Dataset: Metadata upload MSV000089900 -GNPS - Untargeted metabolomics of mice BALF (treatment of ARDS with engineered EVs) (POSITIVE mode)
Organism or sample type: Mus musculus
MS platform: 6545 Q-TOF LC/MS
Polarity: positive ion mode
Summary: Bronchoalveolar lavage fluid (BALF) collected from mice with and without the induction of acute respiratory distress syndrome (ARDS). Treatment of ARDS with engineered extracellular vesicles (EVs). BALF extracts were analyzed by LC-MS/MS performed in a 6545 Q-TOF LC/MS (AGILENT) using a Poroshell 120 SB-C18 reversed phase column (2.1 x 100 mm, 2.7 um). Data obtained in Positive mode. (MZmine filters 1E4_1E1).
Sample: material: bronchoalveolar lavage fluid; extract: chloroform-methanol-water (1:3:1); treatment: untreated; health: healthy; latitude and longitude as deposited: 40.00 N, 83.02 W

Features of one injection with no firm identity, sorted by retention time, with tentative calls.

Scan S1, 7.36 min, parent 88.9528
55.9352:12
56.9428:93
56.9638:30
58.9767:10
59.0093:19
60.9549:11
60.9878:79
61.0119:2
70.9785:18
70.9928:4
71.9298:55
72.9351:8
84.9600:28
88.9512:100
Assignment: Likely inorganic or metal-containing ion.

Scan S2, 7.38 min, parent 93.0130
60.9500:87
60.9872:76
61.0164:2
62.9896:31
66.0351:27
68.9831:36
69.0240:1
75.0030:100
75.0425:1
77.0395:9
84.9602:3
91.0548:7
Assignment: Likely inorganic or metal-containing ion. This scan alone may not settle the call.

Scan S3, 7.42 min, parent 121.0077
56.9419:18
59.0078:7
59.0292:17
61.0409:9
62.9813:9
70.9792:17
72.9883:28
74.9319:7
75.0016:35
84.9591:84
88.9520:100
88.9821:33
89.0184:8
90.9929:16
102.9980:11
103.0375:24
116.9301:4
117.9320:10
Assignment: Likely inorganic or metal-containing ion. This scan alone may not settle the call.

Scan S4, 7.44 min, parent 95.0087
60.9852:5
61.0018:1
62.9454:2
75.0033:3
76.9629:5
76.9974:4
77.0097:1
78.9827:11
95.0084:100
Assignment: Likely inorganic or metal-containing ion.

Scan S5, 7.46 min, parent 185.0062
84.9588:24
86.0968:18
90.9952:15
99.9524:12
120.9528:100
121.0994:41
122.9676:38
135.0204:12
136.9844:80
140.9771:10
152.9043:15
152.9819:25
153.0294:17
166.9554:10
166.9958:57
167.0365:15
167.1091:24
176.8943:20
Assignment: Likely inorganic or metal-containing ion. This scan alone may not settle the call.

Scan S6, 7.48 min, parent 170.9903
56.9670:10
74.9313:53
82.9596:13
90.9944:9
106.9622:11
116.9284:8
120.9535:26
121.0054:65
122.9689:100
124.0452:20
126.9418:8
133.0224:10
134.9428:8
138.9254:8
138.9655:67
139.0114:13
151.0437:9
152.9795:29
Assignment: Likely inorganic or metal-containing ion.

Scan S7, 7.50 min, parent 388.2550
87.0416:8
89.0604:100 = C4H9O2+
89.1041:2
90.0663:4
133.0862:73 = C6H13O3+
177.1136:19
221.0645:1
221.1378:3
283.1066:2
315.8176:3
327.2013:8 = C14H31O8+
333.9023:1
339.3444:5
371.2271:16 = C16H35O9+
Assignment: Likely Octaethylene glycol, OCCOCCOCCOCCOCCOCCOCCOCCO (C16H34O9, [M+NH4]+). Likely class: Organooxygen compounds.
Chance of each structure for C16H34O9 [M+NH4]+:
- 0.90 Octaethylene glycol, OCCOCCOCCOCCOCCOCCOCCOCCO
- 0.10 other

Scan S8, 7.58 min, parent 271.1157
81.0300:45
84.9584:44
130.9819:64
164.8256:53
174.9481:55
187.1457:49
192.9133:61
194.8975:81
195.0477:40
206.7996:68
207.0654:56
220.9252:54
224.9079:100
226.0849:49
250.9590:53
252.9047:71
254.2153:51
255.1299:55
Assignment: No confident formula. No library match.
